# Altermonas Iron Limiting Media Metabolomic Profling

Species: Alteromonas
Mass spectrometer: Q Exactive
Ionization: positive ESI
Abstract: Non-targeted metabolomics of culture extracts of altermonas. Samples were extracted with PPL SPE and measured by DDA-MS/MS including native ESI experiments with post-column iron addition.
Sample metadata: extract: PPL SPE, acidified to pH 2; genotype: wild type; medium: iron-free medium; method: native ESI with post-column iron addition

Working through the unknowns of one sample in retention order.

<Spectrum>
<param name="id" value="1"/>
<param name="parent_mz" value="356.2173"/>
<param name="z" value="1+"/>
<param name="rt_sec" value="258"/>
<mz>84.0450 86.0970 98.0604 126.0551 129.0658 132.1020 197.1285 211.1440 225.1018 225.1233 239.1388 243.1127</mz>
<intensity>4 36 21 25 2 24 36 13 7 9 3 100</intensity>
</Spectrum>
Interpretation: Composition C17H30N3O5+; not identified further. This scan alone may not settle the call. (p = 0.96).
Peaks: 86.0970: C5H12N+; 98.0604: C5H8NO+; 126.0551: C6H8NO2+; 132.1020: C6H14NO2+; 197.1285: C10H17N2O2+; 211.1440: C11H19N2O2+; 225.1018: C14H13N2O+; 225.1233: C11H17N2O3+; 243.1127: C14H15N2O2+

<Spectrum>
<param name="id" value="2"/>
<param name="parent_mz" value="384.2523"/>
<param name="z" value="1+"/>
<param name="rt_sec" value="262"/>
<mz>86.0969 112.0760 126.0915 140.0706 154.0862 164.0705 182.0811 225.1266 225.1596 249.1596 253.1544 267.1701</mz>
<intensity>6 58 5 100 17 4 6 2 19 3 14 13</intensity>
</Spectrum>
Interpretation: Fragments with one fitting formula: 112.0760 C6H10NO+, 86.0969 C5H12N+.

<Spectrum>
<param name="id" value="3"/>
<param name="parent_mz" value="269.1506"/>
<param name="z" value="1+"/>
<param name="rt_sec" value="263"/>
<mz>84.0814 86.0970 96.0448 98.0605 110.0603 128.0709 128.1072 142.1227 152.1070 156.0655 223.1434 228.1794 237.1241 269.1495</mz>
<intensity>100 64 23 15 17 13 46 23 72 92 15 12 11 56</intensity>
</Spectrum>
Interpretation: Tentative composition C13H21N2O4+. Class: Carboxylic acids and derivatives. (p = 0.59).
Peaks: 84.0814: C5H10N+; 86.0970: C5H12N+; 96.0448: C5H6NO+; 98.0605: C5H8NO+; 110.0603: C6H8NO+; 128.0709: C6H10NO2+; 128.1072: C7H14NO+; 142.1227: C8H16NO+; 152.1070: C9H14NO+; 156.0655: C7H10NO3+; 223.1434: C12H19N2O2+; 237.1241: C12H17N2O3+; 269.1495: C13H21N2O4+ precursor

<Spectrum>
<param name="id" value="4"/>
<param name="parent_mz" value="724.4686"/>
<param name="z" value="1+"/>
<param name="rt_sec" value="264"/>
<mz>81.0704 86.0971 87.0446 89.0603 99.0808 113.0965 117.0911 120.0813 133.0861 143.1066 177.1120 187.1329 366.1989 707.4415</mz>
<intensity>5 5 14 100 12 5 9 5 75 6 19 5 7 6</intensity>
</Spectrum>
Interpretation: Tentative composition C32H70NO16+. (p = 0.59).
Possible structures for C32H66O16 [M+NH4]+ (probability): OCCOCCOCCOCCOCCOCCOCCOCCCCOCCOCCOCCOCCOCCOCCOCCO (in silico) 0.11; CCOCCOCCOCCOCCOCCOCCOCCOCCOCCOCCOCCOCCOCCOCCOCCO 0.04; none of these 0.85
Peaks: 81.0704: C6H9+; 87.0446: C4H7O2+; 89.0603: C4H9O2+; 99.0808: C6H11O+; 113.0965: C7H13O+; 117.0911: C6H13O2+; 133.0861: C6H13O3+; 143.1066: C8H15O2+; 177.1120: C8H17O4+; 187.1329: C10H19O3+; 707.4415: C32H67O16+

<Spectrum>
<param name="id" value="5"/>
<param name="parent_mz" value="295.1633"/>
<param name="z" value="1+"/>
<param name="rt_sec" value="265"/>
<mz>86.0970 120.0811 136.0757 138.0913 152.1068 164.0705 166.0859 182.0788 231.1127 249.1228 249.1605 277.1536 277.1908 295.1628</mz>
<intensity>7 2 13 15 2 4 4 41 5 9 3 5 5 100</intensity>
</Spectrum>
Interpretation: Tentative composition C13H24N2NaO4+. (p = 0.60).
Peaks: 86.0970: C5H12N+; 120.0811: C8H10N+; 136.0757: C8H10NO+; 138.0913: C8H12NO+; 152.1068: C9H14NO+; 166.0859: C9H12NO2+; 182.0788: C7H13NNaO3+; 277.1536: C13H22N2NaO3+; 295.1628: C13H24N2NaO4+ precursor

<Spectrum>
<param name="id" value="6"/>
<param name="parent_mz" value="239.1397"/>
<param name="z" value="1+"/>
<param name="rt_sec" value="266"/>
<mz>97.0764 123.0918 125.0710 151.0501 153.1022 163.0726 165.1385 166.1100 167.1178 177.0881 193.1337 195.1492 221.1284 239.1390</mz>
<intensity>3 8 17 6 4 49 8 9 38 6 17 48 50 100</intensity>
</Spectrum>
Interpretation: Tentative composition C12H19N2O3+. (p = 0.68).
Peaks: 97.0764: C5H9N2+; 123.0918: C7H11N2+; 125.0710: C6H9N2O+; 151.0501: C7H7N2O2+; 153.1022: C8H13N2O+; 165.1385: C10H17N2+; 166.1100: C9H14N2O+•; 167.1178: C9H15N2O+; 193.1337: C11H17N2O+; 195.1492: C11H19N2O+; 221.1284: C12H17N2O2+; 239.1390: C12H19N2O3+ precursor

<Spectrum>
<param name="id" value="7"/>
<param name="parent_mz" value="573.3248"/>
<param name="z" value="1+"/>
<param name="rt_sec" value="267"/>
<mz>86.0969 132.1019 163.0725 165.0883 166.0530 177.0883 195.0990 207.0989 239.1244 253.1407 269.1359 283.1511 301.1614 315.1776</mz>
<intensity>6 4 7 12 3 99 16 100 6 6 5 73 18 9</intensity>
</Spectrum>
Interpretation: Fragments with one fitting formula: 86.0969 C5H12N+.

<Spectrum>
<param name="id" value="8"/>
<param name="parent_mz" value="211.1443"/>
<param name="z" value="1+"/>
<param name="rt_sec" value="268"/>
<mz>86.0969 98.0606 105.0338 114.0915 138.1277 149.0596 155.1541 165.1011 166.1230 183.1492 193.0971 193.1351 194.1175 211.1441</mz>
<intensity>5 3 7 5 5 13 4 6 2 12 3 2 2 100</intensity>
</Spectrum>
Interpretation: Composition C11H19N2O2+; not identified further. Class: Carboxylic acids and derivatives. (p = 1.00).
Peaks: 86.0969: C5H12N+; 98.0606: C5H8NO+; 105.0338: C7H5O+; 114.0915: C6H12NO+; 138.1277: C9H16N+; 155.1541: C9H19N2+; 166.1230: C10H16NO+; 183.1492: C10H19N2O+; 194.1175: C11H16NO2+; 211.1441: C11H19N2O2+ precursor

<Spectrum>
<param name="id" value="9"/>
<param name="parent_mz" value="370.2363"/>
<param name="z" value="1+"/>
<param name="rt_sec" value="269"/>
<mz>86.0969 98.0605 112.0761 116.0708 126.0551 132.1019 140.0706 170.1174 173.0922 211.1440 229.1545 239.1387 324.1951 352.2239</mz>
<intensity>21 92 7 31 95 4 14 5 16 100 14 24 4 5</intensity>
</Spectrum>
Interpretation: Ion C18H32N3O5+, likely [M+H]+ of C18H31N3O5; structure open. Class: Carboxylic acids and derivatives. (p = 0.74).
Possible structures for C18H31N3O5 [M+H]+ (probability): CCC(C)C(NC(=O)C1CCCN1C=O)C(=O)NC(CC(C)C)C(=O)O (in silico) 0.06; CCC(C)C(NC(=O)C(NC(=O)C1CCCN1C=O)C(C)CC)C(=O)O (in silico) 0.06; none of these 0.88
Peaks: 86.0969: C5H12N+; 98.0605: C5H8NO+; 112.0761: C6H10NO+; 116.0708: C5H10NO2+; 126.0551: C6H8NO2+; 132.1019: C6H14NO2+; 140.0706: C7H10NO2+; 170.1174: C9H16NO2+; 173.0922: C7H13N2O3+; 211.1440: C11H19N2O2+; 229.1545: C11H21N2O3+; 239.1387: C12H19N2O3+; 352.2239: C18H30N3O4+

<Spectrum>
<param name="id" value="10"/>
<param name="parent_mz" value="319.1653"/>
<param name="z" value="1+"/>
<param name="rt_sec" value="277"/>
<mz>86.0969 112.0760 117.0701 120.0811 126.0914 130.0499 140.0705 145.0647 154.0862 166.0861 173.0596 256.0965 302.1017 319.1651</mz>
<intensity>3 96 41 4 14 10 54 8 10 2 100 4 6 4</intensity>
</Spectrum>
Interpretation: Ion C17H23N2O4+, likely [M+H]+ of C17H22N2O4; structure open. (p = 0.74).
Peaks: 112.0760: C6H10NO+; 117.0701: C9H9+; 120.0811: C8H10N+; 126.0914: C7H12NO+; 130.0499: C5H8NO3+; 140.0705: C7H10NO2+; 145.0647: C10H9O+; 154.0862: C8H12NO2+; 173.0596: C11H9O2+; 256.0965: C15H14NO3+; 319.1651: C17H23N2O4+ precursor

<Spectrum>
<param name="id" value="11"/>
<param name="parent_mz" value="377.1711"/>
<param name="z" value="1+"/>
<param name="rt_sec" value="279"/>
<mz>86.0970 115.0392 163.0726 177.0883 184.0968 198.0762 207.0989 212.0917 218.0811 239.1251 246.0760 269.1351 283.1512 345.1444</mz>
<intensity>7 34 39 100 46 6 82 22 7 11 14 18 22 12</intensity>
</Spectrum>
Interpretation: Ion C19H25N2O6+, likely [M+H]+ of C19H24N2O6; structure open.

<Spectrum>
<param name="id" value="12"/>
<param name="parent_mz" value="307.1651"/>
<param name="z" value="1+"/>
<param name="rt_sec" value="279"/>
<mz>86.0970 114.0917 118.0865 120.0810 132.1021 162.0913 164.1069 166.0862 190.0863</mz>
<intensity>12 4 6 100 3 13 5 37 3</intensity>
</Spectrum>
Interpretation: Ion C16H23N2O4+, likely [M+H]+ of C16H22N2O4; structure open. Class: Carboxylic acids and derivatives. (p = 0.89).
Peaks: 86.0970: C5H12N+; 118.0865: C5H12NO2+; 120.0810: C8H10N+; 162.0913: C10H12NO+; 164.1069: C10H14NO+; 166.0862: C9H12NO2+

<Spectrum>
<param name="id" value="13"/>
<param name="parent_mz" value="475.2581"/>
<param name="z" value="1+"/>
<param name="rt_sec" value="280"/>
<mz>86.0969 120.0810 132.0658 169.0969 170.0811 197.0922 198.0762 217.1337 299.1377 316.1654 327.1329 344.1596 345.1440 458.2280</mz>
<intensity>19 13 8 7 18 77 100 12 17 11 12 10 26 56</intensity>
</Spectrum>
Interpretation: Fragments with one fitting formula: 132.0658 C5H10NO3+, 120.0810 C8H10N+, 86.0969 C5H12N+.

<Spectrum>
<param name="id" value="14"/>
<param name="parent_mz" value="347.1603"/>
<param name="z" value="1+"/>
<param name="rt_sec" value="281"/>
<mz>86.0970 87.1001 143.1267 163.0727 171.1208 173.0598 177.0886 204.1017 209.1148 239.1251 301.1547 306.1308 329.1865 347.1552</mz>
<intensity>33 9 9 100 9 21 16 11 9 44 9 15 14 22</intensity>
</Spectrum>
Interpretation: Ion C18H23N2O5+, likely [M+H]+ of C18H22N2O5; structure open.

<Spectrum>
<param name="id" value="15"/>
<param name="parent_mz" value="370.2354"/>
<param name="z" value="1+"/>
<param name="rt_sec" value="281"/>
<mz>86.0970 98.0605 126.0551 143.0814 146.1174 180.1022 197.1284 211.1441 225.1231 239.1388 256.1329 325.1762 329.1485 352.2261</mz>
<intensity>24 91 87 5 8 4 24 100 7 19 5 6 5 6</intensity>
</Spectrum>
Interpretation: Ion C18H32N3O5+, likely [M+H]+ of C18H31N3O5; structure open. Class: Carboxylic acids and derivatives. (p = 0.74).
Possible structures for C18H31N3O5 [M+H]+ (probability): CCC(C)C(NC(=O)C1CCCN1C=O)C(=O)NC(CC(C)C)C(=O)O (in silico) 0.06; CCC(C)C(NC(=O)C(NC(=O)C1CCCN1C=O)C(C)CC)C(=O)O (in silico) 0.06; none of these 0.88
Peaks: 86.0970: C5H12N+; 98.0605: C5H8NO+; 126.0551: C6H8NO2+; 143.0814: C6H11N2O2+; 146.1174: C7H16NO2+; 180.1022: C10H14NO2+; 197.1284: C10H17N2O2+; 211.1441: C11H19N2O2+; 225.1231: C11H17N2O3+; 239.1388: C12H19N2O3+; 256.1329: C16H18NO2+; 325.1762: C16H25N2O5+

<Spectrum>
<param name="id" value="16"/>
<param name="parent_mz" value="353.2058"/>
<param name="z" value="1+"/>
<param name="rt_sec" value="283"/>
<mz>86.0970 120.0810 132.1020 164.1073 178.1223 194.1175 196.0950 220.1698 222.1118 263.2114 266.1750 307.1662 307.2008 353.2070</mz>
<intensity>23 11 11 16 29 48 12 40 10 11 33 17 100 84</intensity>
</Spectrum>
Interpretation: Ion C18H29N2O5+, likely [M+H]+ of C18H28N2O5; structure open. Class: Carboxylic acids and derivatives. (p = 0.90).
Peaks: 86.0970: C5H12N+; 120.0810: C8H10N+; 132.1020: C6H14NO2+; 164.1073: C10H14NO+; 178.1223: C11H16NO+; 194.1175: C11H16NO2+; 220.1698: C14H22NO+; 222.1118: C12H16NO3+; 263.2114: C16H27N2O+; 266.1750: C15H24NO3+; 307.1662: C16H23N2O4+; 307.2008: C17H27N2O3+; 353.2070: C18H29N2O5+ precursor

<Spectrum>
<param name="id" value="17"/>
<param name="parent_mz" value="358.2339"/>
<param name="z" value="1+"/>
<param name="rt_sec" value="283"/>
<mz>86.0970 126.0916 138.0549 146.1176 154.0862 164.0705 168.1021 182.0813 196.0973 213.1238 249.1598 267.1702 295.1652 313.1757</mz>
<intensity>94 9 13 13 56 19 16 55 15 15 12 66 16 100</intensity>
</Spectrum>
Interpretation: Tentative composition C17H32N3O5+. This scan alone may not settle the call. (p = 0.81).
Peaks: 86.0970: C5H12N+; 126.0916: C7H12NO+; 138.0549: C7H8NO2+; 146.1176: C7H16NO2+; 154.0862: C8H12NO2+; 164.0705: C9H10NO2+; 168.1021: C9H14NO2+; 182.0813: C9H12NO3+; 196.0973: C10H14NO3+; 213.1238: C10H17N2O3+; 249.1598: C14H21N2O2+; 267.1702: C14H23N2O3+; 295.1652: C15H23N2O4+; 313.1757: C15H25N2O5+

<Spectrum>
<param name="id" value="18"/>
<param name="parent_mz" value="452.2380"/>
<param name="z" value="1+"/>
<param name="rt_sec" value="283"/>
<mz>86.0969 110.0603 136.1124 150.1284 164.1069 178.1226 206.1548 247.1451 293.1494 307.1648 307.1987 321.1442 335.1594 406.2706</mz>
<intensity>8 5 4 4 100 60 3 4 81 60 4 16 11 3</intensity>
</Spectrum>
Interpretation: Tentative composition C20H35N3NaO7+. Another ion of the same compound would help confirm this. (p = 0.60).
Peaks: 86.0969: C5H12N+; 110.0603: C6H8NO+; 164.1069: C10H14NO+; 178.1226: C11H16NO+; 293.1494: C15H21N2O4+; 307.1648: C16H23N2O4+; 307.1987: C15H28N2NaO3+

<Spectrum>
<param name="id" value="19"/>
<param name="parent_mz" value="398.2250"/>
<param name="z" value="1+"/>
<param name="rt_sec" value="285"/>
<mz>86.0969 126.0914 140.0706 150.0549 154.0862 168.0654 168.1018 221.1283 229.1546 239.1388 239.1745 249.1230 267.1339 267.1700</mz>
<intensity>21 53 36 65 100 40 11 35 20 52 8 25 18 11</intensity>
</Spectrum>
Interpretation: Fragments with one fitting formula: 86.0969 C5H12N+.

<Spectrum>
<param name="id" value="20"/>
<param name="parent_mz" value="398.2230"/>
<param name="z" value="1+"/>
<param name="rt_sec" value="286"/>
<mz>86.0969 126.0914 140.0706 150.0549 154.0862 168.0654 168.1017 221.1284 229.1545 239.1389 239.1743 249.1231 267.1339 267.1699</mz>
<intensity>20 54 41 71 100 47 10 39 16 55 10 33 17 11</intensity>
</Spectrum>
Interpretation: Fragments with one fitting formula: 86.0969 C5H12N+.

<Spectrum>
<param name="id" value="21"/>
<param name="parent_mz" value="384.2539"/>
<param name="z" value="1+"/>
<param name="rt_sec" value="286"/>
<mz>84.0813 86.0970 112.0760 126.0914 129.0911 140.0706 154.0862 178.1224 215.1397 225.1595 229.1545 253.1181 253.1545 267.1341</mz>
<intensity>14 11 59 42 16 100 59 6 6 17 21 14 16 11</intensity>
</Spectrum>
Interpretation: Fragments with one fitting formula: 129.0911 C7H13O2+, 126.0914 C7H12NO+, 112.0760 C6H10NO+, 86.0970 C5H12N+, 84.0813 C5H10N+.

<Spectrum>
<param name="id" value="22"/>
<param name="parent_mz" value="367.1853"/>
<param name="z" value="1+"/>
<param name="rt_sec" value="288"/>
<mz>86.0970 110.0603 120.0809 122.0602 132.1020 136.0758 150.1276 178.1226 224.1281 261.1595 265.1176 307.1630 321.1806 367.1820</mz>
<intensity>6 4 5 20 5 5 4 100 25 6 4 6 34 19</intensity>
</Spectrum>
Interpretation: Losses from the precursor: CH2O2 to 321.1806. Ranked ion formulas (unconfirmed): C18H27N2O6+ 0.82. Top candidate: [M+H]+ of C18H26N2O6. Under C18H27N2O6+: fragments: 321.1806 C17H25N2O4+, 261.1595 C15H21N2O2+, 224.1281 C12H18NO3+, 178.1226 C11H16NO+, 136.0758 C8H10NO+, 132.1020 C6H14NO2+, 122.0602 C7H8NO+, 120.0809 C8H10N+, 110.0603 C6H8NO+, 86.0970 C5H12N+.

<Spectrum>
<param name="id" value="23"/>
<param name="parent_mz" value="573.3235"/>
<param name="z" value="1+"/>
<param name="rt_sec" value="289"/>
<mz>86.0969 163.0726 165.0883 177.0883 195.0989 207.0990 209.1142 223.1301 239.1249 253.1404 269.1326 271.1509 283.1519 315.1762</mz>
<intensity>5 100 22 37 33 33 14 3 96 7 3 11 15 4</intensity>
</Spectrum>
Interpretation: Fragments with one fitting formula: 86.0969 C5H12N+.

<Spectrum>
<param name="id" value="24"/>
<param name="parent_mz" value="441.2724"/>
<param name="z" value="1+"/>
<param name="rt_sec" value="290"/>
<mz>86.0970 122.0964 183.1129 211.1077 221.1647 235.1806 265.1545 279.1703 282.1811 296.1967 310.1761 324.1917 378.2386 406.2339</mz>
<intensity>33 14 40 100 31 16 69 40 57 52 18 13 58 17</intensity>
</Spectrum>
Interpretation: Losses from the precursor: H2O + NH3 to 406.2339. Fragments with one fitting formula: 122.0964 C8H12N+, 86.0970 C5H12N+. Ranked ion formulas (unconfirmed): C21H37N4O6+ 0.18.

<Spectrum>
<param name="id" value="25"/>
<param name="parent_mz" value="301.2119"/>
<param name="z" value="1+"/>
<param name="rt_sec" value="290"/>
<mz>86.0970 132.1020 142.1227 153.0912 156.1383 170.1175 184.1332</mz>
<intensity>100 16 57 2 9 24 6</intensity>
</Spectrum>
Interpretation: Tentatively CCCC(=O)NC(C(=O)NC(C(=O)O)C(C)C)C(C)CC or a related isomer (C15H28N2O4, [M+H]+). Class: Carboxylic acids and derivatives. (p = 0.51).
Possible structures for C15H28N2O4 [M+H]+ (probability): CCCC(=O)NC(C(=O)NC(C(=O)O)C(C)C)C(C)CC 0.19; CCCC(=O)NC(C(=O)NC(C(=O)O)C(C)CC)C(C)C 0.04; none of these 0.77
Peaks: 86.0970: C5H12N+; 132.1020: C6H14NO2+; 142.1227: C8H16NO+; 156.1383: C9H18NO+; 170.1175: C9H16NO2+; 184.1332: C10H18NO2+

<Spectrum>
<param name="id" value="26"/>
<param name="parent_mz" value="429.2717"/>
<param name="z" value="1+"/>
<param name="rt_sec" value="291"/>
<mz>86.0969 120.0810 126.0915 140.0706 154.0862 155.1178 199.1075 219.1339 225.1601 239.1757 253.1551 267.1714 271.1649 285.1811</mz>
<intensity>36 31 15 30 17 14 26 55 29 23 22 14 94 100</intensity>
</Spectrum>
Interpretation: Ion C20H37N4O6+, likely [M+H]+ of C20H36N4O6; structure open. (p = 0.74).
Peaks: 86.0969: C5H12N+; 120.0810: C8H10N+; 126.0915: C7H12NO+; 140.0706: C7H10NO2+; 154.0862: C8H12NO2+; 155.1178: C8H15N2O+; 199.1075: C9H15N2O3+; 219.1339: C9H19N2O4+; 225.1601: C12H21N2O2+; 239.1757: C13H23N2O2+; 253.1551: C13H21N2O3+; 267.1714: C14H23N2O3+; 271.1649: C13H23N2O4+; 285.1811: C14H25N2O4+

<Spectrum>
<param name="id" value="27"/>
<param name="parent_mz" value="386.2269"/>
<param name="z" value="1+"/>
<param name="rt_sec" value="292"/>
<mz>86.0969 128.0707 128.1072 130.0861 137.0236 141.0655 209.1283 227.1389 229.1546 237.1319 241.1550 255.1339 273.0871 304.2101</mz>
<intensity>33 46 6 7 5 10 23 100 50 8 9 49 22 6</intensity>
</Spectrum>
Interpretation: Fragments with one fitting formula: 141.0655 C6H9N2O2+, 128.1072 C7H14NO+, 86.0969 C5H12N+.

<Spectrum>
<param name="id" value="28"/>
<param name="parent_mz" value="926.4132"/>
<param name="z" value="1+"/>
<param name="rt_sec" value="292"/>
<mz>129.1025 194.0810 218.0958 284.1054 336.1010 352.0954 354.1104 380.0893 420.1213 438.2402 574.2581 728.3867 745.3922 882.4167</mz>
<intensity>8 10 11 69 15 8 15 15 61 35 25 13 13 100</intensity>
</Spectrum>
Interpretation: Fragments with one fitting formula: 129.1025 C6H13N2O+.

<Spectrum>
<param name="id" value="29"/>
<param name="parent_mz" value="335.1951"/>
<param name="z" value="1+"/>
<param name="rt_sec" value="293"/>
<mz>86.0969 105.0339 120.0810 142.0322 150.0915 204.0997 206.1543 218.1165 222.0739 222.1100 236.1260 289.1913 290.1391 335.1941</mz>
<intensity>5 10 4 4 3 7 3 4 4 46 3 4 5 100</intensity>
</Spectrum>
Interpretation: Tentative composition C16H28N2NaO4+. (p = 0.61).
Peaks: 86.0969: C5H12N+; 105.0339: C7H5O+; 120.0810: C8H10N+; 150.0915: C9H12NO+; 204.0997: C10H15NNaO2+; 206.1543: C13H20NO+; 222.0739: C9H13NNaO4+; 222.1100: C10H17NNaO3+; 236.1260: C11H19NNaO3+; 335.1941: C16H28N2NaO4+ precursor
